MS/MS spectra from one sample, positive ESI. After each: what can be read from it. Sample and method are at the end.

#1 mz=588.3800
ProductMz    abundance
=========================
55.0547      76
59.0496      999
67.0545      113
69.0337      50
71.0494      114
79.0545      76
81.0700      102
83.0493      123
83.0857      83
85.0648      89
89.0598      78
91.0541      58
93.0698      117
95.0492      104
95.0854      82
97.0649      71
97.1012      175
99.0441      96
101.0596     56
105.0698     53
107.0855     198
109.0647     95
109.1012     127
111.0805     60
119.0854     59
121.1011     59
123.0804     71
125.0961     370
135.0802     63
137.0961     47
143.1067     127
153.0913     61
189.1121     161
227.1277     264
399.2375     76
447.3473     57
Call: Low-mass fragments fit 143.1067 C8H15O2+, 121.1011 C9H13+, 119.0854 C9H11+, 111.0805 C7H11O+, 109.1012 C8H13+, 107.0855 C8H11+, 105.0698 C8H9+, 97.1012 C7H13+, 97.0649 C6H9O+, 95.0854 C7H11+, 95.0492 C6H7O+, 93.0698 C7H9+, 91.0541 C7H7+, 89.0598 C4H9O2+, 83.0857 C6H11+, 83.0493 C5H7O+, 81.0700 C6H9+, 79.0545 C6H7+, 71.0494 C4H7O+, 69.0337 C4H5O+, 67.0545 C5H7+, 59.0496 C3H7O+, 55.0547 C4H7+. Tentative formulas, best first: C34H55NO5P+, score 0.23. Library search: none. It comes off at 247 s.

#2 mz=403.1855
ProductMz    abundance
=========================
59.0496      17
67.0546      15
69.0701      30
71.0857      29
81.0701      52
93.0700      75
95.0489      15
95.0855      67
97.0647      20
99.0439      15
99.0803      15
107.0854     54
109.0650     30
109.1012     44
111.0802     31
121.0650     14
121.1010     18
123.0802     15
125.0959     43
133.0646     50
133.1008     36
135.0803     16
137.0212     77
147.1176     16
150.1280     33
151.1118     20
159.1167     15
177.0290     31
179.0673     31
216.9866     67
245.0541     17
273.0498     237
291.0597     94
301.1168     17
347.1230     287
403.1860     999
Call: Precursor loses C4H8 to 347.1230. Low-mass fragments fit 159.1167 C12H15+, 151.1118 C10H15O+, 150.1280 C10H16N+, 147.1176 C11H15+, 133.1008 C10H13+, 121.1010 C9H13+, 121.0650 C8H9O+, 109.1012 C8H13+, 109.0650 C7H9O+, 107.0854 C8H11+, 95.0855 C7H11+, 93.0700 C7H9+, 81.0701 C6H9+, 71.0857 C5H11+, 69.0701 C5H9+, 67.0546 C5H7+, 59.0496 C3H7O+. Tentative formulas, best first: C17H33NaO7P+, score 0.09. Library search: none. It comes off at 262 s.

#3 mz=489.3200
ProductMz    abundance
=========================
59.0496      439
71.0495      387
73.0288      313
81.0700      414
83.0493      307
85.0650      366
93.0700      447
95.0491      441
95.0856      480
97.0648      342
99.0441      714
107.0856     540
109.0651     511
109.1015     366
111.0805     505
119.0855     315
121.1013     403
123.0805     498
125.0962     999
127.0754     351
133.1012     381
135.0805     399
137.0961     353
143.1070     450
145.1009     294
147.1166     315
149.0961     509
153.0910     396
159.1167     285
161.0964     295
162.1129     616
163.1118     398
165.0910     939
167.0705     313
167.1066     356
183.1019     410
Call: Ion formula probably C29H45O6+. (p = 0.59). It comes off at 166 s.
Peak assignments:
- m/z 59.0496 C3H7O+
- m/z 71.0495 C4H7O+
- m/z 73.0288 C3H5O2+
- m/z 81.0700 C6H9+
- m/z 83.0493 C5H7O+
- m/z 85.0650 C5H9O+
- m/z 93.0700 C7H9+
- m/z 95.0491 C6H7O+
- m/z 95.0856 C7H11+
- m/z 97.0648 C6H9O+
- m/z 99.0441 C5H7O2+
- m/z 107.0856 C8H11+
- m/z 109.0651 C7H9O+
- m/z 109.1015 C8H13+
- m/z 111.0805 C7H11O+
- m/z 119.0855 C9H11+
- m/z 121.1013 C9H13+
- m/z 123.0805 C8H11O+
- m/z 125.0962 C8H13O+
- m/z 127.0754 C7H11O2+
- m/z 133.1012 C10H13+
- m/z 135.0805 C9H11O+
- m/z 137.0961 C9H13O+
- m/z 143.1070 C8H15O2+
- m/z 145.1009 C11H13+
- m/z 147.1166 C11H15+
- m/z 149.0961 C10H13O+
- m/z 153.0910 C9H13O2+
- m/z 159.1167 C12H15+
- m/z 161.0964 C11H13O+
- m/z 163.1118 C11H15O+
- m/z 165.0910 C10H13O2+
- m/z 167.0705 C9H11O3+
- m/z 167.1066 C10H15O2+
- m/z 183.1019 C10H15O3+

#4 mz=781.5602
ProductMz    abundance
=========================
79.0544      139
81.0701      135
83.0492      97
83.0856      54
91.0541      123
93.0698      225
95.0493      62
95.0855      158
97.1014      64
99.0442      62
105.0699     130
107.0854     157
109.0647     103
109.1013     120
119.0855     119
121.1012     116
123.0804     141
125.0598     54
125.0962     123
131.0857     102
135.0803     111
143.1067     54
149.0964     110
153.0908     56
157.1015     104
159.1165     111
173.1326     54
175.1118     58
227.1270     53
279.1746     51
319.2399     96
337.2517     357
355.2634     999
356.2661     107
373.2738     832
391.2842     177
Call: Ion formula probably C48H77O8+. (p = 0.83). It comes off at 224 s.
Peak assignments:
- m/z 79.0544 C6H7+
- m/z 81.0701 C6H9+
- m/z 83.0492 C5H7O+
- m/z 83.0856 C6H11+
- m/z 91.0541 C7H7+
- m/z 93.0698 C7H9+
- m/z 95.0493 C6H7O+
- m/z 95.0855 C7H11+
- m/z 97.1014 C7H13+
- m/z 99.0442 C5H7O2+
- m/z 105.0699 C8H9+
- m/z 107.0854 C8H11+
- m/z 109.0647 C7H9O+
- m/z 109.1013 C8H13+
- m/z 119.0855 C9H11+
- m/z 121.1012 C9H13+
- m/z 123.0804 C8H11O+
- m/z 125.0598 C7H9O2+
- m/z 125.0962 C8H13O+
- m/z 131.0857 C10H11+
- m/z 135.0803 C9H11O+
- m/z 143.1067 C8H15O2+
- m/z 149.0964 C10H13O+
- m/z 153.0908 C9H13O2+
- m/z 157.1015 C12H13+
- m/z 159.1165 C12H15+
- m/z 173.1326 C13H17+
- m/z 175.1118 C12H15O+
- m/z 227.1270 C12H19O4+
- m/z 279.1746 C20H23O+
- m/z 337.2517 C24H33O+
- m/z 355.2634 C24H35O2+
- m/z 373.2738 C24H37O3+
- m/z 391.2842 C24H39O4+

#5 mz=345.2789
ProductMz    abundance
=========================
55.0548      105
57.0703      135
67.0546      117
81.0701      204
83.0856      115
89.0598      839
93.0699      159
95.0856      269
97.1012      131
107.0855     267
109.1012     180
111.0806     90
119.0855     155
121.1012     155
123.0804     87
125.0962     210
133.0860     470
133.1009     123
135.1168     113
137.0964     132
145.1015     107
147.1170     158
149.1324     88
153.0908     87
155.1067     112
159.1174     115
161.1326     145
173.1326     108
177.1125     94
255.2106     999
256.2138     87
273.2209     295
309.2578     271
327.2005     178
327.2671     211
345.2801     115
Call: Ion formula probably C23H37O2+. Likely class: Steroids and steroid derivatives. (p = 0.85). It comes off at 237 s.
Peak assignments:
- m/z 55.0548 C4H7+
- m/z 57.0703 C4H9+
- m/z 67.0546 C5H7+
- m/z 81.0701 C6H9+
- m/z 83.0856 C6H11+
- m/z 93.0699 C7H9+
- m/z 95.0856 C7H11+
- m/z 97.1012 C7H13+
- m/z 107.0855 C8H11+
- m/z 109.1012 C8H13+
- m/z 111.0806 C7H11O+
- m/z 119.0855 C9H11+
- m/z 121.1012 C9H13+
- m/z 123.0804 C8H11O+
- m/z 125.0962 C8H13O+
- m/z 133.1009 C10H13+
- m/z 135.1168 C10H15+
- m/z 137.0964 C9H13O+
- m/z 145.1015 C11H13+
- m/z 147.1170 C11H15+
- m/z 149.1324 C11H17+
- m/z 153.0908 C9H13O2+
- m/z 155.1067 C9H15O2+
- m/z 159.1174 C12H15+
- m/z 161.1326 C12H17+
- m/z 173.1326 C13H17+
- m/z 255.2106 C19H27+ (C4H10O2 lost)
- m/z 273.2209 C19H29O+ (C4H8O lost)
- m/z 309.2578 C23H33+ (2 H2O lost)
- m/z 327.2671 C23H35O+ (H2O lost)
- m/z 345.2801 precursor
Chance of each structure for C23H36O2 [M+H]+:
- CC(=O)C(C)C1CCC2C3CC=C4CC(O)CCC4(C)C3CCC12C: 19%
- CC(=CCO)C1CCC2C3CC=C4CC(O)CCC4(C)C3CCC12C: 4%
- CC1(OC2CCC3C4CC=C5CC(O)CCC5(C)C4CCC23C)CC1: 3%
- other: 74%

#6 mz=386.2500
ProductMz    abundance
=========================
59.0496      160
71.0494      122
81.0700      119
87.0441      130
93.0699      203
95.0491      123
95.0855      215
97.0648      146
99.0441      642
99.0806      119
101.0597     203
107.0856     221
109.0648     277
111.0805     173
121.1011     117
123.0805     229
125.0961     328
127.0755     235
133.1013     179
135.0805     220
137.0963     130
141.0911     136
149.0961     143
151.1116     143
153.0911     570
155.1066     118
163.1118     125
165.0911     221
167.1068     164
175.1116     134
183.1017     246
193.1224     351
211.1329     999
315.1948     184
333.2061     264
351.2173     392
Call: Low-mass fragments fit 149.0961 C10H13O+, 141.0911 C8H13O2+, 137.0963 C9H13O+, 135.0805 C9H11O+, 133.1013 C10H13+, 127.0755 C7H11O2+, 125.0961 C8H13O+, 123.0805 C8H11O+, 121.1011 C9H13+, 111.0805 C7H11O+, 107.0856 C8H11+, 99.0806 C6H11O+, 99.0441 C5H7O2+, 97.0648 C6H9O+, 95.0855 C7H11+, 93.0699 C7H9+, 87.0441 C4H7O2+, 81.0700 C6H9+, 71.0494 C4H7O+, 59.0496 C3H7O+. No confident formula. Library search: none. It comes off at 164 s.

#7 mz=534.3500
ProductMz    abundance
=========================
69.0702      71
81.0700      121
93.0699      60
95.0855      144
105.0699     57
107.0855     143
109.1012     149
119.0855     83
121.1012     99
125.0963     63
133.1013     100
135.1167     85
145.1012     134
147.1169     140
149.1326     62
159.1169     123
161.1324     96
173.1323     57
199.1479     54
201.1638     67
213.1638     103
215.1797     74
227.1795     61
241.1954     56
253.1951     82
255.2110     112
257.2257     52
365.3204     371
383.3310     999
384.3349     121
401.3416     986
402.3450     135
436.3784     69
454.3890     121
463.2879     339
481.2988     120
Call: Low-mass fragments fit 173.1323 C13H17+, 161.1324 C12H17+, 159.1169 C12H15+, 149.1326 C11H17+, 147.1169 C11H15+, 145.1012 C11H13+, 135.1167 C10H15+, 133.1013 C10H13+, 125.0963 C8H13O+, 121.1012 C9H13+, 119.0855 C9H11+, 109.1012 C8H13+, 107.0855 C8H11+, 105.0699 C8H9+, 95.0855 C7H11+, 93.0699 C7H9+, 81.0700 C6H9+, 69.0702 C5H9+. No confident formula. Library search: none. It comes off at 220 s.

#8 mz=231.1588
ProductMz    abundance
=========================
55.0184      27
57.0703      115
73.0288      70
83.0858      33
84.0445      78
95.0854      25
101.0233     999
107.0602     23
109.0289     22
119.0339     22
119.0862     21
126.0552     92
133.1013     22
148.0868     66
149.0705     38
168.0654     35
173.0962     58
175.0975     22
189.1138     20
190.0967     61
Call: [M+H]+ of C12H22O4; best candidate, uncertain: Dibutyl succinate, CCCCOC(=O)CCC(=O)OCCCC. Likely class: Fatty Acyls. (p = 0.55). It comes off at 257 s.
Peak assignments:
- m/z 57.0703 C4H9+
- m/z 73.0288 C3H5O2+
- m/z 101.0233 C4H5O3+
Chance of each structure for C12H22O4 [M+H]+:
- Dibutyl succinate, CCCCOC(=O)CCC(=O)OCCCC: 55%
- bis(2-methylpropyl) 2-methylpropanedioate, CC(C)COC(=O)C(C)C(=O)OCC(C)C: 4%
- other: 41%

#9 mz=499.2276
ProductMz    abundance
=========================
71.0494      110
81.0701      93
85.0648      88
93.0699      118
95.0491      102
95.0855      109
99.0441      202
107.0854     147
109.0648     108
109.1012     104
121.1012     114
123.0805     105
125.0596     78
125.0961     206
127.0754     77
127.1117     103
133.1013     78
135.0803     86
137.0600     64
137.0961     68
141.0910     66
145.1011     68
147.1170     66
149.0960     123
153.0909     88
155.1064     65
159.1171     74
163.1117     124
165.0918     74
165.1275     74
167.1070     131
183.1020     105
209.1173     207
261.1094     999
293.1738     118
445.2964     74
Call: Ion formula probably C26H36NaO8+. This scan alone may not settle the call. (p = 0.81). It comes off at 187 s.
Peak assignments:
- m/z 71.0494 C4H7O+
- m/z 81.0701 C6H9+
- m/z 85.0648 C5H9O+
- m/z 93.0699 C7H9+
- m/z 95.0491 C6H7O+
- m/z 95.0855 C7H11+
- m/z 99.0441 C5H7O2+
- m/z 107.0854 C8H11+
- m/z 109.0648 C7H9O+
- m/z 109.1012 C8H13+
- m/z 121.1012 C9H13+
- m/z 123.0805 C8H11O+
- m/z 125.0596 C7H9O2+
- m/z 125.0961 C8H13O+
- m/z 127.0754 C7H11O2+
- m/z 127.1117 C8H15O+
- m/z 133.1013 C10H13+
- m/z 135.0803 C9H11O+
- m/z 137.0600 C8H9O2+
- m/z 137.0961 C9H13O+
- m/z 141.0910 C8H13O2+
- m/z 145.1011 C11H13+
- m/z 147.1170 C11H15+
- m/z 149.0960 C10H13O+
- m/z 153.0909 C9H13O2+
- m/z 155.1064 C9H15O2+
- m/z 159.1171 C12H15+
- m/z 163.1117 C11H15O+
- m/z 165.0918 C10H13O2+
- m/z 165.1275 C11H17O+
- m/z 167.1070 C10H15O2+
- m/z 183.1020 C10H15O3+
- m/z 209.1173 C12H17O3+
- m/z 261.1094 C13H18NaO4+

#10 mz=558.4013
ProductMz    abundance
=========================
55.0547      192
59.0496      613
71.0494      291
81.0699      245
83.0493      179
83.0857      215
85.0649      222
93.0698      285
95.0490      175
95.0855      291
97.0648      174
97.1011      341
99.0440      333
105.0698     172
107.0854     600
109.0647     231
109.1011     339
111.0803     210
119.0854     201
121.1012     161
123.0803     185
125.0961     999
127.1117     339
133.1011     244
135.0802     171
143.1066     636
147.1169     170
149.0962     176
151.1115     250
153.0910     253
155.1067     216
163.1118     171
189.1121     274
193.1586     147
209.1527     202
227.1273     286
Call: Low-mass fragments fit 149.0962 C10H13O+, 147.1169 C11H15+, 133.1011 C10H13+, 121.1012 C9H13+, 119.0854 C9H11+, 109.1011 C8H13+, 107.0854 C8H11+, 105.0698 C8H9+, 97.1011 C7H13+, 95.0855 C7H11+, 93.0698 C7H9+, 85.0649 C5H9O+, 83.0857 C6H11+, 83.0493 C5H7O+, 81.0699 C6H9+, 71.0494 C4H7O+, 59.0496 C3H7O+, 55.0547 C4H7+. Tentative formulas, best first: C30H56NO8+, score 0.39. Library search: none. It comes off at 227 s.

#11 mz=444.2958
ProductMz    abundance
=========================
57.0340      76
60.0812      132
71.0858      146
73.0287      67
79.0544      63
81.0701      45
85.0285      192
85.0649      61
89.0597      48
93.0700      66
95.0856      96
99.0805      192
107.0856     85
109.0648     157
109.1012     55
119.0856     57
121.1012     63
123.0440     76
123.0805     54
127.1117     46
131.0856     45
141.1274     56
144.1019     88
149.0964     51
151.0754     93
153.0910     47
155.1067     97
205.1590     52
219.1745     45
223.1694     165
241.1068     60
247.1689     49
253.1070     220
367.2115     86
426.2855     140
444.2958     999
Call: Ion formula probably C23H42NO7+. (p = 0.74). It comes off at 162 s.
Peak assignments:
- m/z 57.0340 C3H5O+
- m/z 60.0812 C3H10N+
- m/z 71.0858 C5H11+
- m/z 73.0287 C3H5O2+
- m/z 79.0544 C6H7+
- m/z 81.0701 C6H9+
- m/z 85.0285 C4H5O2+
- m/z 85.0649 C5H9O+
- m/z 89.0597 C4H9O2+
- m/z 93.0700 C7H9+
- m/z 95.0856 C7H11+
- m/z 99.0805 C6H11O+
- m/z 107.0856 C8H11+
- m/z 109.0648 C7H9O+
- m/z 109.1012 C8H13+
- m/z 119.0856 C9H11+
- m/z 121.1012 C9H13+
- m/z 123.0440 C7H7O2+
- m/z 123.0805 C8H11O+
- m/z 127.1117 C8H15O+
- m/z 131.0856 C10H11+
- m/z 141.1274 C9H17O+
- m/z 144.1019 C7H14NO2+
- m/z 149.0964 C10H13O+
- m/z 151.0754 C9H11O2+
- m/z 153.0910 C9H13O2+
- m/z 155.1067 C9H15O2+
- m/z 205.1590 C14H21O+
- m/z 219.1745 C15H23O+
- m/z 223.1694 C14H23O2+
- m/z 241.1068 C12H17O5+
- m/z 367.2115 C20H31O6+ (C3H11NO lost)
- m/z 426.2855 C23H40NO6+ (H2O lost)
- m/z 444.2958 precursor

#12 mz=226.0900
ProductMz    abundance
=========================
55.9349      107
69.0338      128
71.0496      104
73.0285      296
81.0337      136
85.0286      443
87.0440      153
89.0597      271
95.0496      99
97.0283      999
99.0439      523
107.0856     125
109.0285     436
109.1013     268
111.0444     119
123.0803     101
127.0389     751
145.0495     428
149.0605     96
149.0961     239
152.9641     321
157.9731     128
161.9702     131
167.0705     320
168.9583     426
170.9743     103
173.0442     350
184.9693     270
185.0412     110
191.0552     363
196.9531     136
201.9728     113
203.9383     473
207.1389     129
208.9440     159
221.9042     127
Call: Low-mass fragments fit 111.0444 C6H7O2+, 109.1013 C8H13+, 109.0285 C6H5O2+, 107.0856 C8H11+, 95.0496 C6H7O+, 89.0597 C4H9O2+, 87.0440 C4H7O2+, 85.0286 C4H5O2+, 81.0337 C5H5O+, 73.0285 C3H5O2+, 71.0496 C4H7O+, 69.0338 C4H5O+. Possible markers: 89.0597 (polyethylene glycol unit). No confident formula. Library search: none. It comes off at 541 s.

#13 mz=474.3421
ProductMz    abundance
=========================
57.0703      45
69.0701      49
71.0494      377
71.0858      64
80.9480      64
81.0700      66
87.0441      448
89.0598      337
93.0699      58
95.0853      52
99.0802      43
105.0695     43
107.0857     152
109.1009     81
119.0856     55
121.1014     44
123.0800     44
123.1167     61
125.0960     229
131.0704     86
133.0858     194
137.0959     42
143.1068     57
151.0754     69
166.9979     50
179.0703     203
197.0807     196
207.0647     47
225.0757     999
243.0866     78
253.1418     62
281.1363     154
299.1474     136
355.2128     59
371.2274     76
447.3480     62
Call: Low-mass fragments fit 143.1068 C8H15O2+, 131.0704 C6H11O3+, 123.1167 C9H15+, 119.0856 C9H11+, 109.1009 C8H13+, 107.0857 C8H11+, 95.0853 C7H11+, 93.0699 C7H9+, 89.0598 C4H9O2+, 87.0441 C4H7O2+, 81.0700 C6H9+, 71.0858 C5H11+, 71.0494 C4H7O+. Possible markers: 89.0598 (polyethylene glycol unit). No confident formula. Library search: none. It comes off at 314 s.

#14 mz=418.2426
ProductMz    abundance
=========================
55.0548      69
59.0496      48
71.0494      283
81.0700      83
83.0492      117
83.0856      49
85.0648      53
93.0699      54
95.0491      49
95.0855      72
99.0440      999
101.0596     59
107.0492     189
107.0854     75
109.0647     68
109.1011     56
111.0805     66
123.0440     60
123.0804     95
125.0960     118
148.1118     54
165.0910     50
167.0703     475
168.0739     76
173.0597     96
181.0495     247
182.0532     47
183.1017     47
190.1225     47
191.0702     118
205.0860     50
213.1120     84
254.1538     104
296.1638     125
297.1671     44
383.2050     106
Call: Ion C20H36NO8+, likely [M+NH4]+ of C20H32O8; structure open. (p = 0.90). It comes off at 172 s.
Peak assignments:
- m/z 55.0548 C4H7+
- m/z 59.0496 C3H7O+
- m/z 71.0494 C4H7O+
- m/z 81.0700 C6H9+
- m/z 83.0492 C5H7O+
- m/z 83.0856 C6H11+
- m/z 85.0648 C5H9O+
- m/z 93.0699 C7H9+
- m/z 95.0491 C6H7O+
- m/z 95.0855 C7H11+
- m/z 99.0440 C5H7O2+
- m/z 101.0596 C5H9O2+
- m/z 107.0492 C7H7O+
- m/z 107.0854 C8H11+
- m/z 109.0647 C7H9O+
- m/z 109.1011 C8H13+
- m/z 111.0805 C7H11O+
- m/z 123.0440 C7H7O2+
- m/z 123.0804 C8H11O+
- m/z 125.0960 C8H13O+
- m/z 165.0910 C10H13O2+
- m/z 167.0703 C9H11O3+
- m/z 173.0597 C11H9O2+
- m/z 181.0495 C9H9O4+
- m/z 183.1017 C10H15O3+
- m/z 190.1225 C12H16NO+
- m/z 191.0702 C11H11O3+
- m/z 205.0860 C12H13O3+
- m/z 213.1120 C11H17O4+
- m/z 254.1538 C17H20NO+
- m/z 383.2050 C20H31O7+ (H2O + NH3 lost)

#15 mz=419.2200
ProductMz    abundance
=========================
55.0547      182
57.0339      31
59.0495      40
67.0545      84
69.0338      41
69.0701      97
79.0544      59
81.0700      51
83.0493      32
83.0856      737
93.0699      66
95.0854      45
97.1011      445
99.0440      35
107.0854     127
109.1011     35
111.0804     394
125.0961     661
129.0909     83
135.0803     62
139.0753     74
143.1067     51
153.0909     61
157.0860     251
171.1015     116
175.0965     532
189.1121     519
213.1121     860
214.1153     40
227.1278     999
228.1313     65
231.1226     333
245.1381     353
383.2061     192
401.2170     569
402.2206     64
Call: Low-mass fragments fit 157.0860 C8H13O3+, 107.0854 C8H11+, 97.1011 C7H13+, 93.0699 C7H9+, 83.0856 C6H11+, 81.0700 C6H9+, 79.0544 C6H7+, 69.0701 C5H9+, 67.0545 C5H7+, 55.0547 C4H7+. Tentative formulas, best first: C20H36O7P+, score 0.10. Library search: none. It comes off at 182 s.

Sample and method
Source given for the study: environmental samples
Mass spectrometer: Q Exactive
Preparation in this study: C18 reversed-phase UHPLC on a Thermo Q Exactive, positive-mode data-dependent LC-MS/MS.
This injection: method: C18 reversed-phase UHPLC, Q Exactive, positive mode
Project: EMP 500 Metabolomics
